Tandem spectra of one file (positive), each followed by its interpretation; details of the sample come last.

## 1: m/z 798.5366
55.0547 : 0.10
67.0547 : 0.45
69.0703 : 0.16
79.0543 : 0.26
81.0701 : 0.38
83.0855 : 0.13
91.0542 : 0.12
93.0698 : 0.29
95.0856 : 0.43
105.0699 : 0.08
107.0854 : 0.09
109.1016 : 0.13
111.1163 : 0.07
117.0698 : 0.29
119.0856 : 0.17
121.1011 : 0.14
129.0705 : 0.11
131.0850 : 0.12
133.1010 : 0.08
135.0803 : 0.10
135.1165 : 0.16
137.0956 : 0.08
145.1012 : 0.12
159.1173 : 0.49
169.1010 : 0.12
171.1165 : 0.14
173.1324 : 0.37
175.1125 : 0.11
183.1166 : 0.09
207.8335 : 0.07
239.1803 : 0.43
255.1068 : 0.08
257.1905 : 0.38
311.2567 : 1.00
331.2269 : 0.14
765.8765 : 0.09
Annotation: Low-mass fragments fit 173.1324 C13H17+, 171.1165 C13H15+, 169.1010 C13H13+, 159.1173 C12H15+, 145.1012 C11H13+, 135.1165 C10H15+, 133.1010 C10H13+, 131.0850 C10H11+, 129.0705 C10H9+, 121.1011 C9H13+, 119.0856 C9H11+, 117.0698 C9H9+, 111.1163 C8H15+, 109.1016 C8H13+, 107.0854 C8H11+, 105.0699 C8H9+, 95.0856 C7H11+, 93.0698 C7H9+, 91.0542 C7H7+, 83.0855 C6H11+, 81.0701 C6H9+, 79.0543 C6H7+, 69.0703 C5H9+, 67.0547 C5H7+, 55.0547 C4H7+. Elutes at 5.7 min.

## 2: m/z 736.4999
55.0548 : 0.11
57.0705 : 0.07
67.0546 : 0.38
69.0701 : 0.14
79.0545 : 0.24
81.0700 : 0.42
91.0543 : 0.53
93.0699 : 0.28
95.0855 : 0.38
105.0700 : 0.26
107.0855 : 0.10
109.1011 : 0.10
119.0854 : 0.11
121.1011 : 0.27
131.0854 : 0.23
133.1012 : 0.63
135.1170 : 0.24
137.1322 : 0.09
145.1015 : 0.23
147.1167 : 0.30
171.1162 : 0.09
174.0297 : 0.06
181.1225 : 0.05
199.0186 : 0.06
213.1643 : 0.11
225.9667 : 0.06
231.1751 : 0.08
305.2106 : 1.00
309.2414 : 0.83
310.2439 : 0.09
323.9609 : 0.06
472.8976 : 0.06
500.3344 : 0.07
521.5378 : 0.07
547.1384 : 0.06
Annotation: Best ion formula, uncertain: C41H70NO10+. Elutes at 5.9 min.
Fragment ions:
  55.0548 C4H7+
  57.0705 C4H9+
  67.0546 C5H7+
  69.0701 C5H9+
  79.0545 C6H7+
  81.0700 C6H9+
  91.0543 C7H7+
  93.0699 C7H9+
  95.0855 C7H11+
  105.0700 C8H9+
  107.0855 C8H11+
  109.1011 C8H13+
  119.0854 C9H11+
  121.1011 C9H13+
  131.0854 C10H11+
  133.1012 C10H13+
  135.1170 C10H15+
  137.1322 C10H17+
  145.1015 C11H13+
  147.1167 C11H15+
  171.1162 C13H15+
  181.1225 C11H17O2+
  213.1643 C16H21+
  231.1751 C16H23O+
  305.2106 C19H29O3+
  309.2414 C19H33O3+

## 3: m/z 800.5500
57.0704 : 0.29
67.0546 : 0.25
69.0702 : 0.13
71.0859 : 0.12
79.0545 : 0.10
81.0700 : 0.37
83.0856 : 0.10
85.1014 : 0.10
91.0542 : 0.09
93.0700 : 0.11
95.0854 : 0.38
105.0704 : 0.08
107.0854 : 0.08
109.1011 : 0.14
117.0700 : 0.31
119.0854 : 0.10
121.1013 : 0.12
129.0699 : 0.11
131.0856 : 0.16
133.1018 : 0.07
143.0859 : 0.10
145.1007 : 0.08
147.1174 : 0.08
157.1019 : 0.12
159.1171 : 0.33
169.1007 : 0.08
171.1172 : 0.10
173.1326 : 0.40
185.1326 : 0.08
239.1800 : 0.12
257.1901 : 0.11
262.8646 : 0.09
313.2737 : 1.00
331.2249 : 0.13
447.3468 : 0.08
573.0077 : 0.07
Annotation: Low-mass fragments fit 173.1326 C13H17+, 171.1172 C13H15+, 169.1007 C13H13+, 159.1171 C12H15+, 157.1019 C12H13+, 147.1174 C11H15+, 145.1007 C11H13+, 143.0859 C11H11+, 133.1018 C10H13+, 131.0856 C10H11+, 129.0699 C10H9+, 121.1013 C9H13+, 119.0854 C9H11+, 117.0700 C9H9+, 109.1011 C8H13+, 107.0854 C8H11+, 105.0704 C8H9+, 95.0854 C7H11+, 93.0700 C7H9+, 91.0542 C7H7+, 85.1014 C6H13+, 83.0856 C6H11+, 81.0700 C6H9+, 79.0545 C6H7+, 71.0859 C5H11+, 69.0702 C5H9+, 67.0546 C5H7+, 57.0704 C4H9+. Elutes at 5.9 min.

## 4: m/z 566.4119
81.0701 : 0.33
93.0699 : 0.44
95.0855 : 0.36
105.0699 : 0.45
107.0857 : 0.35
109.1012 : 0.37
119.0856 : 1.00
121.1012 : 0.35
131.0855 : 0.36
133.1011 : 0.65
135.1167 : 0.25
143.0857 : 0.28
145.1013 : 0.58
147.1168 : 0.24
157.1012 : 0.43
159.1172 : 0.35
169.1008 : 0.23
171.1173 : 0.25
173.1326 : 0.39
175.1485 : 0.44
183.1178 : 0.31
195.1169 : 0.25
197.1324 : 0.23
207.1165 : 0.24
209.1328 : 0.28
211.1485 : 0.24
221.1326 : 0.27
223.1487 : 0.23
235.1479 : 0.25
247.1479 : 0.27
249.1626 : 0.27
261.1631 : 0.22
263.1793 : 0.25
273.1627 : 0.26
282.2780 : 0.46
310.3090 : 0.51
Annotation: Low-mass fragments fit 173.1326 C13H17+, 171.1173 C13H15+, 169.1008 C13H13+, 159.1172 C12H15+, 157.1012 C12H13+, 147.1168 C11H15+, 145.1013 C11H13+, 143.0857 C11H11+, 135.1167 C10H15+, 133.1011 C10H13+, 131.0855 C10H11+, 121.1012 C9H13+, 119.0856 C9H11+, 109.1012 C8H13+, 107.0857 C8H11+, 105.0699 C8H9+, 95.0855 C7H11+, 93.0699 C7H9+, 81.0701 C6H9+. Elutes at 5.9 min.

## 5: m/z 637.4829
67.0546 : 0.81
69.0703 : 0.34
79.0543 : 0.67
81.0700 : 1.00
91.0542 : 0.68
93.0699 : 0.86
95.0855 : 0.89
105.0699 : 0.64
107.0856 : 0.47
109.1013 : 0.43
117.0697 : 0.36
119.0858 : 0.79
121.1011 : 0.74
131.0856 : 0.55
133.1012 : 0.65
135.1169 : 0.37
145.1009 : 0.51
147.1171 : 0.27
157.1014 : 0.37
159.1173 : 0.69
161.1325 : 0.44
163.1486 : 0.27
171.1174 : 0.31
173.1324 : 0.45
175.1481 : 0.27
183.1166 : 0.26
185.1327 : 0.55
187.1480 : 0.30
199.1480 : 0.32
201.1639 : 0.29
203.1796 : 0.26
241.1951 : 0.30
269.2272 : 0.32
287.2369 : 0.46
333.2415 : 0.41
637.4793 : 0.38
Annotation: Best ion formula, uncertain: C41H65O5+. Elutes at 6.0 min.
Fragment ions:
  67.0546 C5H7+
  69.0703 C5H9+
  79.0543 C6H7+
  81.0700 C6H9+
  91.0542 C7H7+
  93.0699 C7H9+
  95.0855 C7H11+
  105.0699 C8H9+
  107.0856 C8H11+
  109.1013 C8H13+
  117.0697 C9H9+
  119.0858 C9H11+
  121.1011 C9H13+
  131.0856 C10H11+
  133.1012 C10H13+
  135.1169 C10H15+
  145.1009 C11H13+
  147.1171 C11H15+
  157.1014 C12H13+
  159.1173 C12H15+
  161.1325 C12H17+
  163.1486 C12H19+
  171.1174 C13H15+
  173.1324 C13H17+
  175.1481 C13H19+
  183.1166 C14H15+
  185.1327 C14H17+
  187.1480 C14H19+
  199.1480 C15H19+
  201.1639 C15H21+
  203.1796 C15H23+
  241.1951 C18H25+
  269.2272 C20H29+
  287.2369 C20H31O+
  333.2415 C21H33O3+
  637.4793 C41H65O5+ precursor

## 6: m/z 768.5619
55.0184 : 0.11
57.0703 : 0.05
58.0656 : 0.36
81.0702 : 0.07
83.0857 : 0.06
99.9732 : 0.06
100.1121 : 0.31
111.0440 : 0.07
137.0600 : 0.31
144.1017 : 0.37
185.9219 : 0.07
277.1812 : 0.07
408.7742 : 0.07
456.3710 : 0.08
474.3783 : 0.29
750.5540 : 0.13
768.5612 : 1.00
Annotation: Mass differences fit H2O to 750.5540. Low-mass fragments fit 100.1121 C6H14N+, 83.0857 C6H11+, 81.0702 C6H9+, 58.0656 C3H8N+, 57.0703 C4H9+, 55.0184 C3H3O+. Elutes at 6.0 min.

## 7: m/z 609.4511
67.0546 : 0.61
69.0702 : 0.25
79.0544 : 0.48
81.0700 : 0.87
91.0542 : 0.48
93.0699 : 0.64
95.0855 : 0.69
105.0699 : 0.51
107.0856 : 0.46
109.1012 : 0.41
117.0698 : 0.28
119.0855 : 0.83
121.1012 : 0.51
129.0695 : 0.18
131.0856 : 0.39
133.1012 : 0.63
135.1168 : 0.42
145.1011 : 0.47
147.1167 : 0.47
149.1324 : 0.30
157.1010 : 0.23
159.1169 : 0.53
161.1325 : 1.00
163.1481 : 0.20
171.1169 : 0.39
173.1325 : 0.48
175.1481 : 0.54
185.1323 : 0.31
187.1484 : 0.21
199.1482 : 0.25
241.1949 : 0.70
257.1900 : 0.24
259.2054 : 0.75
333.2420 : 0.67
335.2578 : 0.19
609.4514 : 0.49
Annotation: Best ion formula, uncertain: C39H61O5+. Elutes at 6.0 min.
Fragment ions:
  67.0546 C5H7+
  69.0702 C5H9+
  79.0544 C6H7+
  81.0700 C6H9+
  91.0542 C7H7+
  93.0699 C7H9+
  95.0855 C7H11+
  105.0699 C8H9+
  107.0856 C8H11+
  109.1012 C8H13+
  117.0698 C9H9+
  119.0855 C9H11+
  121.1012 C9H13+
  129.0695 C10H9+
  131.0856 C10H11+
  133.1012 C10H13+
  135.1168 C10H15+
  145.1011 C11H13+
  147.1167 C11H15+
  149.1324 C11H17+
  157.1010 C12H13+
  159.1169 C12H15+
  161.1325 C12H17+
  163.1481 C12H19+
  171.1169 C13H15+
  173.1325 C13H17+
  175.1481 C13H19+
  185.1323 C14H17+
  187.1484 C14H19+
  199.1482 C15H19+
  241.1949 C18H25+
  257.1900 C18H25O+
  259.2054 C18H27O+
  333.2420 C21H33O3+
  335.2578 C21H35O3+
  609.4514 C39H61O5+ precursor

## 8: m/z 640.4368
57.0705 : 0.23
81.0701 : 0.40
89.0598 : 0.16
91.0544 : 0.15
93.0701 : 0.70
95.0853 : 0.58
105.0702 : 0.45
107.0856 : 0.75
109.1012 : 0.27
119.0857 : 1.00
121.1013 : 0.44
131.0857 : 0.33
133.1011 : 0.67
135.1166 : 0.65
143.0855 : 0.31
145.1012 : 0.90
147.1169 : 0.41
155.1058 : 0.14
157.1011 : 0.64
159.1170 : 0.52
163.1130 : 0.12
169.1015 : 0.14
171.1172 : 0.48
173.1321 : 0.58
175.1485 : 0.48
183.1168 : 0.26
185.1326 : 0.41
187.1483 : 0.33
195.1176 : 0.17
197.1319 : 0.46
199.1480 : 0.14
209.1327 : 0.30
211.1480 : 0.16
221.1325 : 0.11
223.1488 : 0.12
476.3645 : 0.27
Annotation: Best ion formula, uncertain: C42H58NO4+. Elutes at 6.0 min.
Fragment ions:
  57.0705 C4H9+
  81.0701 C6H9+
  91.0544 C7H7+
  93.0701 C7H9+
  95.0853 C7H11+
  105.0702 C8H9+
  107.0856 C8H11+
  109.1012 C8H13+
  119.0857 C9H11+
  121.1013 C9H13+
  131.0857 C10H11+
  133.1011 C10H13+
  135.1166 C10H15+
  143.0855 C11H11+
  145.1012 C11H13+
  147.1169 C11H15+
  157.1011 C12H13+
  159.1170 C12H15+
  169.1015 C13H13+
  171.1172 C13H15+
  173.1321 C13H17+
  175.1485 C13H19+
  183.1168 C14H15+
  185.1326 C14H17+
  187.1483 C14H19+
  195.1176 C15H15+
  197.1319 C15H17+
  199.1480 C15H19+
  209.1327 C16H17+
  211.1480 C16H19+
  221.1325 C17H17+
  223.1488 C17H19+
  476.3645 C33H48O2+•

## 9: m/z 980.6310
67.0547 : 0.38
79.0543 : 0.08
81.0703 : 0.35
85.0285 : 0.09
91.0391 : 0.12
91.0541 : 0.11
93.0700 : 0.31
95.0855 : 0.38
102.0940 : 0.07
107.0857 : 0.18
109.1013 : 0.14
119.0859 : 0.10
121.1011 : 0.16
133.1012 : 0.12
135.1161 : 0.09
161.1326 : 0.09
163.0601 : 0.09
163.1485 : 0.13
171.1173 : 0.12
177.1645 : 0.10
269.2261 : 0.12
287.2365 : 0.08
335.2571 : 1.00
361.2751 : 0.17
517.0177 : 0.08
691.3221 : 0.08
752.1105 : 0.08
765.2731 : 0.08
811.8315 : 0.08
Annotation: Low-mass fragments fit 171.1173 C13H15+, 163.1485 C12H19+, 161.1326 C12H17+, 135.1161 C10H15+, 133.1012 C10H13+, 121.1011 C9H13+, 119.0859 C9H11+, 109.1013 C8H13+, 107.0857 C8H11+, 95.0855 C7H11+, 93.0700 C7H9+, 91.0541 C7H7+, 91.0391 C3H7O3+, 85.0285 C4H5O2+, 81.0703 C6H9+, 79.0543 C6H7+, 67.0547 C5H7+. Elutes at 6.1 min.

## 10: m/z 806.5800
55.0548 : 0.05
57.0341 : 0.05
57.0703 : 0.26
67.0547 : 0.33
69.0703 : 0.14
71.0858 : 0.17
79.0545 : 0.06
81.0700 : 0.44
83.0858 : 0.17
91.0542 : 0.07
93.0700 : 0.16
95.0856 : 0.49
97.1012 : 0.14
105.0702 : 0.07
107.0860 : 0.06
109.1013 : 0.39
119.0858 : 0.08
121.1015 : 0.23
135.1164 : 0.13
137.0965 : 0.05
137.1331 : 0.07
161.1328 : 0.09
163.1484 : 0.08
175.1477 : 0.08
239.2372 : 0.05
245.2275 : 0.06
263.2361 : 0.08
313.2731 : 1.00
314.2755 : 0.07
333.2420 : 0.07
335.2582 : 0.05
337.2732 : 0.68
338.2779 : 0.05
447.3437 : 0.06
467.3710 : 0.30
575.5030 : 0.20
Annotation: Low-mass fragments fit 163.1484 C12H19+, 161.1328 C12H17+, 137.1331 C10H17+, 135.1164 C10H15+, 121.1015 C9H13+, 119.0858 C9H11+, 109.1013 C8H13+, 107.0860 C8H11+, 105.0702 C8H9+, 97.1012 C7H13+, 95.0856 C7H11+, 93.0700 C7H9+, 91.0542 C7H7+, 83.0858 C6H11+, 81.0700 C6H9+, 79.0545 C6H7+, 71.0858 C5H11+, 69.0703 C5H9+, 67.0547 C5H7+, 57.0703 C4H9+, 57.0341 C3H5O+, 55.0548 C4H7+. Elutes at 6.3 min.

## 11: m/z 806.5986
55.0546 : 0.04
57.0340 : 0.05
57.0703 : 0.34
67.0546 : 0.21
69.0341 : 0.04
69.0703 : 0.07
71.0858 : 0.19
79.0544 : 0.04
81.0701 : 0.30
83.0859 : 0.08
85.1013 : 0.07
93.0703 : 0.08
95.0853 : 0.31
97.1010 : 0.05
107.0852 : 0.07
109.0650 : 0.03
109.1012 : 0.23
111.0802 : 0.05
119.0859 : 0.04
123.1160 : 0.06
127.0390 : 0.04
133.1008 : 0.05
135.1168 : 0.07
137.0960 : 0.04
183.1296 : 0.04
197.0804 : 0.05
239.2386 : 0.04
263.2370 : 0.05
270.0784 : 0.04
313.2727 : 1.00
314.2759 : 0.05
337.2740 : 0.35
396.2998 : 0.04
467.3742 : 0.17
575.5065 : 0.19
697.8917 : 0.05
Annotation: Low-mass fragments fit 135.1168 C10H15+, 133.1008 C10H13+, 123.1160 C9H15+, 109.1012 C8H13+, 107.0852 C8H11+, 97.1010 C7H13+, 95.0853 C7H11+, 93.0703 C7H9+, 85.1013 C6H13+, 83.0859 C6H11+, 81.0701 C6H9+, 71.0858 C5H11+, 69.0703 C5H9+, 67.0546 C5H7+, 57.0703 C4H9+. Elutes at 6.3 min.

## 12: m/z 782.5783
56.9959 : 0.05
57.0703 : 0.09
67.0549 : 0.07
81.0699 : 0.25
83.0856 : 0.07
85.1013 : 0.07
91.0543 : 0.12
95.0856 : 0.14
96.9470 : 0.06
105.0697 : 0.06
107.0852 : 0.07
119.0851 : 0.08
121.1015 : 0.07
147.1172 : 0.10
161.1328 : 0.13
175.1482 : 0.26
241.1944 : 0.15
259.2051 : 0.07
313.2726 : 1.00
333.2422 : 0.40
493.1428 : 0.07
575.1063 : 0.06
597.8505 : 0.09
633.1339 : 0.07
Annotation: Low-mass fragments fit 161.1328 C12H17+, 147.1172 C11H15+, 121.1015 C9H13+, 119.0851 C9H11+, 107.0852 C8H11+, 105.0697 C8H9+, 95.0856 C7H11+, 91.0543 C7H7+, 85.1013 C6H13+, 83.0856 C6H11+, 81.0699 C6H9+, 67.0549 C5H7+, 57.0703 C4H9+. Elutes at 6.5 min.

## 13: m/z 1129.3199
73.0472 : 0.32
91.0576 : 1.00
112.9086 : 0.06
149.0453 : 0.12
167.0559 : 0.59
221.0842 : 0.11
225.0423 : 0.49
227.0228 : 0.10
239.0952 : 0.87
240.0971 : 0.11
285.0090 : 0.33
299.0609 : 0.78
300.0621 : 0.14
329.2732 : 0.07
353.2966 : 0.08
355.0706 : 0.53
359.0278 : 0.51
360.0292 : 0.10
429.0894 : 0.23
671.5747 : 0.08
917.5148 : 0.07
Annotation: Likely siloxane background ion. Elutes at 6.6 min.

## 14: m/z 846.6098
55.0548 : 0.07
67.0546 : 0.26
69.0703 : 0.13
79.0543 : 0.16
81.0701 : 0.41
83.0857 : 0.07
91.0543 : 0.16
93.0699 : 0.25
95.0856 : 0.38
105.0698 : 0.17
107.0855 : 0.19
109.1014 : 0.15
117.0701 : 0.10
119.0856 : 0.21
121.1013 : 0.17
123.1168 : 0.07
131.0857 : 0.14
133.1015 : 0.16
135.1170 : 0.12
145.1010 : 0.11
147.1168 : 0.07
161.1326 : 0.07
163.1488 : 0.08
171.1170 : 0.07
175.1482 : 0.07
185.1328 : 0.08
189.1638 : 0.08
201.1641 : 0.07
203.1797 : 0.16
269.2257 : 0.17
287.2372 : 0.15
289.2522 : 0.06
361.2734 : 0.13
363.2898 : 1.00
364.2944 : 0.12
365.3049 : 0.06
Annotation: Low-mass fragments fit 171.1170 C13H15+, 163.1488 C12H19+, 161.1326 C12H17+, 147.1168 C11H15+, 145.1010 C11H13+, 135.1170 C10H15+, 133.1015 C10H13+, 131.0857 C10H11+, 123.1168 C9H15+, 121.1013 C9H13+, 119.0856 C9H11+, 117.0701 C9H9+, 109.1014 C8H13+, 107.0855 C8H11+, 105.0698 C8H9+, 95.0856 C7H11+, 93.0699 C7H9+, 91.0543 C7H7+, 83.0857 C6H11+, 81.0701 C6H9+, 79.0543 C6H7+, 69.0703 C5H9+, 67.0546 C5H7+, 55.0548 C4H7+. Commonly read as 91.0543 (benzyl or tropylium), though other structures fit. Elutes at 6.6 min.

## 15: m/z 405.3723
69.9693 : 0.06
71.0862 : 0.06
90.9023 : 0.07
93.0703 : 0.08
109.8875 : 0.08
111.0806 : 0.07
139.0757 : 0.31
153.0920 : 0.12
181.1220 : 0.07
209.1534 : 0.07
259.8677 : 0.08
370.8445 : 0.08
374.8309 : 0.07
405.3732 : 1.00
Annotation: Best ion formula, uncertain: C27H49O2+. Elutes at 6.8 min.
Possible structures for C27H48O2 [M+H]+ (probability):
  5-henicosylbenzene-1,3-diol, CCCCCCCCCCCCCCCCCCCCCc1cc(O)cc(O)c1 (0.11)
  1,3-dimethoxy-5-nonadecylbenzene, CCCCCCCCCCCCCCCCCCCc1cc(OC)cc(OC)c1 (0.06)
  3-ethoxy-5-nonadecylphenol, CCCCCCCCCCCCCCCCCCCc1cc(O)cc(OCC)c1 (0.05)
  something else (0.78)
Fragment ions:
  71.0862 C5H11+
  93.0703 C7H9+
  111.0806 C7H11O+
  139.0757 C8H11O2+
  153.0920 C9H13O2+
  181.1220 C11H17O2+
  209.1534 C13H21O2+ (loss of C14H28)
  405.3732 C27H49O2+ precursor

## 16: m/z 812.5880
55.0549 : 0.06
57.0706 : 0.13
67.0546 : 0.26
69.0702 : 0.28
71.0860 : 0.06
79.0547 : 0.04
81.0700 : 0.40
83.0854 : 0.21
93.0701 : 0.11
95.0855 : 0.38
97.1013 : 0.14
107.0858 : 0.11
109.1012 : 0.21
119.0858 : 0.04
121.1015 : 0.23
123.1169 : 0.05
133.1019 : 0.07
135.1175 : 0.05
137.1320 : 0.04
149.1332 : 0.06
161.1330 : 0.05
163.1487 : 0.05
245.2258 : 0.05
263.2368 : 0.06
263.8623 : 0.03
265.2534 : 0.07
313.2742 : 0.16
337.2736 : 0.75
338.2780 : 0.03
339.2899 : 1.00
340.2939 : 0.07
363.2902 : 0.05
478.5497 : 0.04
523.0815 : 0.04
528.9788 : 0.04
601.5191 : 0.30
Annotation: Low-mass fragments fit 163.1487 C12H19+, 161.1330 C12H17+, 149.1332 C11H17+, 133.1019 C10H13+, 121.1015 C9H13+, 109.1012 C8H13+, 107.0858 C8H11+, 97.1013 C7H13+, 95.0855 C7H11+, 93.0701 C7H9+, 83.0854 C6H11+, 81.0700 C6H9+, 71.0860 C5H11+, 69.0702 C5H9+, 67.0546 C5H7+, 57.0706 C4H9+, 55.0549 C4H7+. Elutes at 6.8 min.

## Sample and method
Source given for the study: environmental samples
Acquired on: Q Exactive
Preparation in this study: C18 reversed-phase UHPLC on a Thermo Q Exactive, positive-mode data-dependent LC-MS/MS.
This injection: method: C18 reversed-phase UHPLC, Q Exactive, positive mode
Dataset: EMP 500 Metabolomics
